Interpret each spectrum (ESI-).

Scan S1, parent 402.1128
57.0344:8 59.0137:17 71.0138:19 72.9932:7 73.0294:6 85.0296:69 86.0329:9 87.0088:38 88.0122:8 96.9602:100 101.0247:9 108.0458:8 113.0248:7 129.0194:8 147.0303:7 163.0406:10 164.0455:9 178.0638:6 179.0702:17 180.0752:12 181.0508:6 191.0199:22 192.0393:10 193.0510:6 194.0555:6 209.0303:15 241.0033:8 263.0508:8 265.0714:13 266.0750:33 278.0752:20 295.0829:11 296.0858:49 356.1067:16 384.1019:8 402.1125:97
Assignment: Formula candidates: C19H20N3O5S- (82% of fragment height). Under C19H20N3O5S-: peaks explained: 384.1019 C19H18N3O4S-, 356.1067 C18H18N3O3S-, 296.0858 C16H14N3OS-, 278.0752 C16H12N3S-, 266.0750 C15H12N3S-, 263.0508 C12H11N2O3S-, 193.0510 C10H9O4-, 181.0508 C9H9O4-, 163.0406 C9H7O3-, 147.0303 C5H7O5-, 129.0194 C5H5O4-, 113.0248 C5H5O3-, 108.0458 C6H6NO-, 101.0247 C4H5O3-, 96.9602 HO4S-, 87.0088 C3H3O3-, 85.0296 C4H5O2-, 73.0294 C3H5O2-, 72.9932 C2HO3-, 71.0138 C3H3O2-, 59.0137 C2H3O2-, 57.0344 C3H5O-. Energy setting: 27.5.

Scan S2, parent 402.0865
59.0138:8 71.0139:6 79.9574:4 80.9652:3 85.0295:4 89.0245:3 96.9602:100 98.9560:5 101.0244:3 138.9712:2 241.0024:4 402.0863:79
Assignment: Tentative composition C16H20NO9S-. (p = 0.70). Energy setting: 27.5.
Peak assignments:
- m/z 402.0863 precursor
- m/z 241.0024 C6H9O8S- (C10H11NO lost)
- m/z 96.9602 HO4S-
- m/z 71.0139 C3H3O2-
- m/z 59.0138 C2H3O2-

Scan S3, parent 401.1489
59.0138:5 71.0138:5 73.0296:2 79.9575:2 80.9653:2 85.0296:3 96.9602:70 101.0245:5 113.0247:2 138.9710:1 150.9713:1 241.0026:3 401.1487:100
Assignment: Formula candidates: C16H25N4O6S- (92% of fragment height). Small ions: 101.0245 C4H5O3-, 71.0138 C3H3O2-, 59.0138 C2H3O2-. Energy setting: 27.5.

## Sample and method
Source given for the study: Pithecellobium dulce
Acquired on: Q Exactive
Title: Reference metabolome of Pithecellobium dulce, several tissues, redundant spectra removed
